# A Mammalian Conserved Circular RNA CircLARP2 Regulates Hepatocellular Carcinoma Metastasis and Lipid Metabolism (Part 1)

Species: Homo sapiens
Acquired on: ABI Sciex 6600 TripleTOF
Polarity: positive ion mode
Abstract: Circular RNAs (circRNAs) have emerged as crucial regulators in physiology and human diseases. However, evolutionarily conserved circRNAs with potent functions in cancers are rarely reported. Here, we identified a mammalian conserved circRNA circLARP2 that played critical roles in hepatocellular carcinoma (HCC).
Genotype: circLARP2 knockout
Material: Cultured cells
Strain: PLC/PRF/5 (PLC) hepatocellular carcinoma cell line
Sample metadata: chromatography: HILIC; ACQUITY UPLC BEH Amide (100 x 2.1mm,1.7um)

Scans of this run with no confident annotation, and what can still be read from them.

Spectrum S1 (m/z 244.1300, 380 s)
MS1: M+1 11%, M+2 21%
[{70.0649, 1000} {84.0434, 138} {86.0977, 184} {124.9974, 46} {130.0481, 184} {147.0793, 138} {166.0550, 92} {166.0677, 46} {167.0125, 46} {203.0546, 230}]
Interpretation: [M+H]+ of C10H17N3O4; probably Pro-Gln, NC(=O)CCC(NC(=O)C1CCCN1)C(=O)O or a near isomer. Likely class: Carboxylic acids and derivatives. (p = 0.81).
Assigned peaks: 124.9974 C4HN2O3+; 86.0977 C5H12N+; 84.0434 C4H6NO+; 70.0649 C4H8N+
Candidates for C10H17N3O4 [M+H]+, with the chance of each: Pro-Gln, NC(=O)CCC(NC(=O)C1CCCN1)C(=O)O, p=0.81; none of these, p=0.19

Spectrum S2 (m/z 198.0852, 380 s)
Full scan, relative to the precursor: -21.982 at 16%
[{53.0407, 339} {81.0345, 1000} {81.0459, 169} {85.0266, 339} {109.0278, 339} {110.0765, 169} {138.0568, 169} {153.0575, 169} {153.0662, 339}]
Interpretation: [M+Na]+ of C6H13N3O3, probably Citrulline, NC(=O)NCCCC(N)C(=O)O. Likely class: Carboxylic acids and derivatives. This ion alone may not settle the call. (p = 0.85).
Assigned peaks: 85.0266 C2H6NaO2+; 81.0459 C4H5N2+; 81.0345 C5H5O+

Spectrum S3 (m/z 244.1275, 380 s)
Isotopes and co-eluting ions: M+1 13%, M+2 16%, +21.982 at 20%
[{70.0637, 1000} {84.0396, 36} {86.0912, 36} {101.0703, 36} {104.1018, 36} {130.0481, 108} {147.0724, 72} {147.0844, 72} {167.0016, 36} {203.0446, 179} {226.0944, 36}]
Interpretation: [M+H]+ of C10H17N3O4; probably Pro-Gln, NC(=O)CCC(NC(=O)C1CCCN1)C(=O)O or a near isomer. This scan alone may not settle the call. (p = 0.79).
Assigned peaks: 70.0637 C4H8N+
Candidates for C10H17N3O4 [M+H]+, with the chance of each: Pro-Gln, NC(=O)CCC(NC(=O)C1CCCN1)C(=O)O, p=0.79; none of these, p=0.21

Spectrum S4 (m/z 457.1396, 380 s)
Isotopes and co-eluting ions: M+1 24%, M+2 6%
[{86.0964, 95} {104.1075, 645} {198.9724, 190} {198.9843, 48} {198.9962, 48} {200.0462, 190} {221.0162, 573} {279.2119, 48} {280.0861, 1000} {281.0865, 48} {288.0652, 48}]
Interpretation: Low-mass fragments fit 104.1075 C5H14NO+, 86.0964 C5H12N+. Possible markers: 104.1075 (choline).

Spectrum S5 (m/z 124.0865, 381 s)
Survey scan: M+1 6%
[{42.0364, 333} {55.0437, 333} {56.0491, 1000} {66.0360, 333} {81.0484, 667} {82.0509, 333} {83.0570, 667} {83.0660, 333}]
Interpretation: The ion is C6H10N3+. This scan alone may not settle the call. Much of the strong signal is not assigned to this ion.

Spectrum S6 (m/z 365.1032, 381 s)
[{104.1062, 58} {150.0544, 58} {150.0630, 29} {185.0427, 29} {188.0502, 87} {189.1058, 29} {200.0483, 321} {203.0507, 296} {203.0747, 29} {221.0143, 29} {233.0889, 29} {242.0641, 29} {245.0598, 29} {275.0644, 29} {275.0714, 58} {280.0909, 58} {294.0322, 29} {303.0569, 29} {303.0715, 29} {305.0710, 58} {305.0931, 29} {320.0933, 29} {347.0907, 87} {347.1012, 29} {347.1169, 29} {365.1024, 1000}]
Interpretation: Best ion formula, uncertain: C12H22NaO11+. Likely class: Organooxygen compounds. (p = 0.66).
Assigned peaks: 365.1024 precursor; 275.0714 C9H16NaO8+ (C3H6O3 lost); 221.0143 C3H9O11+; 203.0507 C6H12NaO6+; 185.0427 C6H10NaO5+

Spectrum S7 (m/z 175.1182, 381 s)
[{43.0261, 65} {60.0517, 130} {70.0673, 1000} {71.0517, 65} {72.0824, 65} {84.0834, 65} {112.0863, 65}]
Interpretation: The ion is C6H15N4O2+. This scan alone may not settle the call. Much of the strong signal is not assigned to this ion.

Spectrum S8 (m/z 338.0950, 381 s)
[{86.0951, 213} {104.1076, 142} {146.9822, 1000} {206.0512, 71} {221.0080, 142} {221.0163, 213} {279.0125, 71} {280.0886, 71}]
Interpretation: Low-mass fragments fit 104.1076 C5H14NO+, 86.0951 C5H12N+. Possible markers: 86.0951 (leucine or isoleucine immonium).

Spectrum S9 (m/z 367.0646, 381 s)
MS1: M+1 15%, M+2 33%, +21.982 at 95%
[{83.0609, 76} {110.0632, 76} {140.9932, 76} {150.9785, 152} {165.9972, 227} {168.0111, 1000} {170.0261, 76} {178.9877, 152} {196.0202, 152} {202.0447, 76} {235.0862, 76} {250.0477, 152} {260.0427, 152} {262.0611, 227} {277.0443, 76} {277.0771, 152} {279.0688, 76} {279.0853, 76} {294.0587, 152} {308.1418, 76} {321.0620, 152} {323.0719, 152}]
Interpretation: Neutral losses: CH2O2 to 321.0620. Low-mass fragments fit 83.0609 C4H7N2+. Ranked ion formulas (unconfirmed): C10H16N4O9P+, score 0.45.

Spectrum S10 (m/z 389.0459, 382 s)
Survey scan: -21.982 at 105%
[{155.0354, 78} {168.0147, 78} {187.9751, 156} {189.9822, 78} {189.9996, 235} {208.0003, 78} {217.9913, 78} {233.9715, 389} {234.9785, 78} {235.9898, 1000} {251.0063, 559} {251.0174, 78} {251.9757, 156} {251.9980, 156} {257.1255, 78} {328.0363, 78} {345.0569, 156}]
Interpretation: Neutral losses: CO2 to 345.0569. Ranked ion formulas (unconfirmed): C10H15N4NaO9P+, score 0.23.

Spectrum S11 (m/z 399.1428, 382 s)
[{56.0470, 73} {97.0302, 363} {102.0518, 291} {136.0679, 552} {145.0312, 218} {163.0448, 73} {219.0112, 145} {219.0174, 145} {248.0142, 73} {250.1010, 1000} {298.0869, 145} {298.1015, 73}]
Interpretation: The ion is C15H23N6O5S+. Likely class: 5'-deoxyribonucleosides. This scan alone may not settle the call. (p = 0.98).
Assigned peaks: 298.0869 C12H16N3O4S+; 250.1010 C12H16N3OS+; 219.0112 C11H7O3S+; 145.0312 C6H9O2S+

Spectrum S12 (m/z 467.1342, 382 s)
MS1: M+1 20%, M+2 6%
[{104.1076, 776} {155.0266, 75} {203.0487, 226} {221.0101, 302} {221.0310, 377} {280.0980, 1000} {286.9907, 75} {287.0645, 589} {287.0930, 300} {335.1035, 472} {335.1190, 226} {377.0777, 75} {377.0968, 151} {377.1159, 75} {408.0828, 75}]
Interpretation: Low-mass fragments fit 104.1076 C5H14NO+. Possible markers: 104.1076 (choline). Ranked ion formulas (unconfirmed): C26H19N4O5+, score 0.09.

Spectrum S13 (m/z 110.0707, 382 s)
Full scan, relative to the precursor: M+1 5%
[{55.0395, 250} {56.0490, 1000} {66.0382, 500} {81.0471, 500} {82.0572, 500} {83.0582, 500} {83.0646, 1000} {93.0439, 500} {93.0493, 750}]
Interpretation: The ion is C5H8N3+. Possibly formed in the source. Much of the strong signal is not assigned to this ion.

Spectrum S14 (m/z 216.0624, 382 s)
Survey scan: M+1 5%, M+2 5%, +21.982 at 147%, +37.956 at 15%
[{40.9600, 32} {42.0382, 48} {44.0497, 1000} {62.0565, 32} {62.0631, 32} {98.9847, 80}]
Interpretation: [M+H]+ of C5H14NO6P, probably glycerol-3-phosphoethanolamine, NCCOP(=O)(O)OCC(O)CO. (p = 0.77).
Assigned peaks: 98.9847 H4O4P+; 44.0497 C2H6N+
Candidates for C5H14NO6P [M+H]+, with the chance of each: glycerol-3-phosphoethanolamine, NCCOP(=O)(O)OCC(O)CO, p=0.77; none of these, p=0.23

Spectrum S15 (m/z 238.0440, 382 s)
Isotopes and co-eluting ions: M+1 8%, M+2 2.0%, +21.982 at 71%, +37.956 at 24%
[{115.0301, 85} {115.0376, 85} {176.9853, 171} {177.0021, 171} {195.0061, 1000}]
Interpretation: The ion is C5H14NNaO6P+. This scan alone may not settle the call. Much of the strong signal is not assigned to this ion.

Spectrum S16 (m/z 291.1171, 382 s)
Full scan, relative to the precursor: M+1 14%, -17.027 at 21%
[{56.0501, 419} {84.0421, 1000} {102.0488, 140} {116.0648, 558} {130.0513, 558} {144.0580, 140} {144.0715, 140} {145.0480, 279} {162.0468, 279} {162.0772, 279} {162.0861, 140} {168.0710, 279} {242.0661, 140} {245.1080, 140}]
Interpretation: The ion is C11H19N2O7+. This scan alone may not settle the call.
